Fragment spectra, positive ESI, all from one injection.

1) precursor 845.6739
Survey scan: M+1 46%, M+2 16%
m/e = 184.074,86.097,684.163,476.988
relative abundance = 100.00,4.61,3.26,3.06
annotation = C5H15NO4P+,C5H12N+,-,-
ID: Ion C47H94N2O8P+, likely [M+NH4]+ of C47H90NO8P; structure open. RT 2.8 min. CE 30.

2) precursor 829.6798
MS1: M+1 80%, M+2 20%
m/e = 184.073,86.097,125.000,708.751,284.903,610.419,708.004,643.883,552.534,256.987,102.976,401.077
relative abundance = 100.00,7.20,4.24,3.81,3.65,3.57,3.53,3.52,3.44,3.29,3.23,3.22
annotation = C5H15NO4P+,C5H12N+,-,-,-,-,-,-,-,-,-,-
ID: Tentative composition C47H94N2O7P+. RT 2.9 min. CE 30.

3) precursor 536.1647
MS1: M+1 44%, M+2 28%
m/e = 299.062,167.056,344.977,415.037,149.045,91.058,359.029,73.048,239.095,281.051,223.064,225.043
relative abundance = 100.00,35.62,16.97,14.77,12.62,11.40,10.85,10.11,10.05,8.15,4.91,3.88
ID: Reads as siloxane background ion. RT 2.8 min. CE 30.

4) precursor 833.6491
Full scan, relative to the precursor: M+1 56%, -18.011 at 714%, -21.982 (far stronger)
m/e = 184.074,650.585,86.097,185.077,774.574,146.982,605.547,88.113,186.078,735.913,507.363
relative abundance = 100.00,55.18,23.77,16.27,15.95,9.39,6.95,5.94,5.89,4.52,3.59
annotation = -,-,C5H12N+,-,-,-,-,C5H14N+,-,-,-
ID: Tentative composition C47H91N2NaO6P+. RT 3.0 min. CE 30.

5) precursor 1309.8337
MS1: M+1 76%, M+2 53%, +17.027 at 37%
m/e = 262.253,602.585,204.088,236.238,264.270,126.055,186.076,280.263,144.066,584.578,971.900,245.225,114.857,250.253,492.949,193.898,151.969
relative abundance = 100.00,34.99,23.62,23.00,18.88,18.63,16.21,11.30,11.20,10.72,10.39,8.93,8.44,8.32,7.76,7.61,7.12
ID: Tentative composition C66H121N2O23+. RT 2.9 min. CE 30.

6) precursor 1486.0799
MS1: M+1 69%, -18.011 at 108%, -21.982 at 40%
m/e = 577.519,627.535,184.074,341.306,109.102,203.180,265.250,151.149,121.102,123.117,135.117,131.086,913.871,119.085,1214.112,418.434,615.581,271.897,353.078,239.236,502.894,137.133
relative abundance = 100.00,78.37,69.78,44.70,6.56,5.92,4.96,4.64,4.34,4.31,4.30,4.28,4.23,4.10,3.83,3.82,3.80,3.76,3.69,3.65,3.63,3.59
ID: Composition C80H156N2NaO16P2+; not identified further. Another ion of the same compound would help confirm this. Much of the strong signal is not assigned to this ion. RT 2.9 min. CE 30.

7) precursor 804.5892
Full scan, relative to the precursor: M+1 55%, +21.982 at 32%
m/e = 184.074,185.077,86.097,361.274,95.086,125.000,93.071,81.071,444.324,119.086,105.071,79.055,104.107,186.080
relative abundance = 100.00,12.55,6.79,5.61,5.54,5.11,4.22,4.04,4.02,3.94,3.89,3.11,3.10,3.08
annotation = C5H15NO4P+,-,C5H12N+,C23H37O3+,C7H11+,C2H6O4P+,C7H9+,C6H9+,-,-,-,-,-,-
ID: Tentative composition C47H83NO7P+. RT 3.0 min. CE 30.

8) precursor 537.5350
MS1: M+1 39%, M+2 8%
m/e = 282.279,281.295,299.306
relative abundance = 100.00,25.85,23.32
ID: Tentative composition C34H69N2O2+. Another ion of the same compound would help confirm this. RT 3.0 min. CE 30.

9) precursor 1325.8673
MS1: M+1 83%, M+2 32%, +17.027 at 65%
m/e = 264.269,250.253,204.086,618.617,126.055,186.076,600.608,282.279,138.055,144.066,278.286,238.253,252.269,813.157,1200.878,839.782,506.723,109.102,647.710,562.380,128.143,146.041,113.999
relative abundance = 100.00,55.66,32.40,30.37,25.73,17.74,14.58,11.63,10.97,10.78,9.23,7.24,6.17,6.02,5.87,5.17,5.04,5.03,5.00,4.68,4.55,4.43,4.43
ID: Composition C67H125N2O23+; not identified further. RT 3.0 min. CE 30.

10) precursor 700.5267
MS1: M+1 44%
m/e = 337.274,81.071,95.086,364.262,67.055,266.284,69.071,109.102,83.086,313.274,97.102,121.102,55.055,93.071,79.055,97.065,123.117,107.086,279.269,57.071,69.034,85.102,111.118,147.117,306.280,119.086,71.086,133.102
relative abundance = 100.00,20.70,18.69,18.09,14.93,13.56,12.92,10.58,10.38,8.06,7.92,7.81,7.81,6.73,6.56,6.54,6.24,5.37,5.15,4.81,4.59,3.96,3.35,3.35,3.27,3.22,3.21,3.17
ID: Composition C39H75NO7P+; not identified further. RT 2.9 min. CE 30.

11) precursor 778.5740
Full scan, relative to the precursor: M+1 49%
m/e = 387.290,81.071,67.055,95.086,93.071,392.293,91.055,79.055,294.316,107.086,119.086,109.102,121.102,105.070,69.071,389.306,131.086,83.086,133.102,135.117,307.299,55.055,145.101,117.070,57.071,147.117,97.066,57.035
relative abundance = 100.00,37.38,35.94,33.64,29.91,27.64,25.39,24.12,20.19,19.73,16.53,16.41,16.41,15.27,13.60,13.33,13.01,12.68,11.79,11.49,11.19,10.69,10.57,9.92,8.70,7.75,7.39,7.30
annotation = -,C6H9+,C5H7+,C7H11+,C7H9+,C24H40O4+•,C7H7+,C6H7+,C20H40N+,C8H11+,C9H11+,C8H13+,C9H13+,C8H9+,C5H9+,C25H41O3+,C10H11+,C6H11+,C10H13+,C10H15+,-,C4H7+,C11H13+,C9H9+,C4H9+,C11H15+,C6H9O+,C3H5O+
ID: Composition C45H81NO7P+; not identified further. Likely class: Glycerophospholipids. RT 3.0 min. CE 30.

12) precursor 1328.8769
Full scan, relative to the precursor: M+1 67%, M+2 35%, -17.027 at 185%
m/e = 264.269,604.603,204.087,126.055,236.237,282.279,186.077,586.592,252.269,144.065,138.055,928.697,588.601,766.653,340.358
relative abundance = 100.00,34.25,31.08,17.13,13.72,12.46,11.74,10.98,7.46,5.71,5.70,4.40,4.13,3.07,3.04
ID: Tentative composition C66H126N3O23+. RT 2.9 min. CE 30.

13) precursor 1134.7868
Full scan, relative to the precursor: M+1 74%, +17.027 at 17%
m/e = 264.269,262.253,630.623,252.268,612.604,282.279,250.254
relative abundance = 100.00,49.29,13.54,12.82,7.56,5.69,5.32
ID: Composition C60H112NO18+; not identified further. A better scan would help confirm this. RT 3.0 min. CE 30.

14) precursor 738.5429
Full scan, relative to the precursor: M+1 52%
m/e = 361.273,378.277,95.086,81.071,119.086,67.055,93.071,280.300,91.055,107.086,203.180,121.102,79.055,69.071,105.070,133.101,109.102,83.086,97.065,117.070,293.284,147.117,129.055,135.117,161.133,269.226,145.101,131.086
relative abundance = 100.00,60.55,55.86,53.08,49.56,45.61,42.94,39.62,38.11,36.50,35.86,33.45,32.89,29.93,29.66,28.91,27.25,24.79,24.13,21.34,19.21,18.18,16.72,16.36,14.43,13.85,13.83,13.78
annotation = -,C23H38O4+•,C7H11+,C6H9+,C9H11+,C5H7+,C7H9+,-,C7H7+,C8H11+,C15H23+,C9H13+,C6H7+,C5H9+,C8H9+,C10H13+,C8H13+,C6H11+,C6H9O+,C9H9+,-,C11H15+,C6H9O3+,C10H15+,C12H17+,-,C11H13+,C10H11+
ID: Composition C42H77NO7P+; not identified further. RT 2.9 min. CE 30.

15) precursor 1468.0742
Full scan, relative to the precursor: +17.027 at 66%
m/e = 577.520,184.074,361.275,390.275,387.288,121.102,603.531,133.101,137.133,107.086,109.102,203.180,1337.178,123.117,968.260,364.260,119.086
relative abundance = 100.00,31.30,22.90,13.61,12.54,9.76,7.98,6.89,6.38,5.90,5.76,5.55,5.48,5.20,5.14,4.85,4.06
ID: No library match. Formula: undetermined. RT 2.9 min. CE 30.

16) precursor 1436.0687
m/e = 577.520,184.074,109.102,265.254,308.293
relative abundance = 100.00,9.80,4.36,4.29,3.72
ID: Tentative composition C78H153N2O16P2+. Another ion of the same compound would help confirm this. Much of the strong signal is not assigned to this ion. RT 2.9 min. CE 30.

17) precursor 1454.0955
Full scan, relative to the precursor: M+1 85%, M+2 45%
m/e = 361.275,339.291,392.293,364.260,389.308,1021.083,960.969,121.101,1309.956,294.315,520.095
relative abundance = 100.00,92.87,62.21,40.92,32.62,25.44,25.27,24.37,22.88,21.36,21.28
annotation = -,-,-,-,-,-,-,C9H13+,C72H138NNaO13P2+•,-,-
ID: Tentative composition C80H156N2NaO14P2+. RT 3.0 min. CE 30.

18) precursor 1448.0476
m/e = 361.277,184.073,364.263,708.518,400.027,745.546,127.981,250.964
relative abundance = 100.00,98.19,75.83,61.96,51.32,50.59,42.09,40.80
annotation = C23H37O3+,C5H15NO4P+,C18H39NO4P+,-,-,-,-,-
ID: Probably PE O-36:5, C41H74NO7P, as [2M+H]+. Another ion of the same compound would help confirm this. RT 2.9 min. CE 30.

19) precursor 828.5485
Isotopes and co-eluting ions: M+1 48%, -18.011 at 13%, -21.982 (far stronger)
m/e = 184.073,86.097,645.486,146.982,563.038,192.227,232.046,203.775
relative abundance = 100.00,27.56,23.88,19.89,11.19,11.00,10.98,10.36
annotation = -,C5H12N+,-,C2H5NaO4P+,-,-,-,-
ID: Tentative composition C46H80NNaO8P+. Likely class: Glycerophospholipids. RT 2.7 min. CE 30.

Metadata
Organism: Homo sapiens
Mass spectrometer: Thermo Q Exactive Orbitrap
Material: whole blood
Clinical group: healthy control
Extract: methanol
Method: reversed-phase C18, positive mode
Run details: chromatography: Reversed phase; Phenomenex Kinetex C18 (30 x 2.1mm,1.7um); disease state: Healthy control
Study: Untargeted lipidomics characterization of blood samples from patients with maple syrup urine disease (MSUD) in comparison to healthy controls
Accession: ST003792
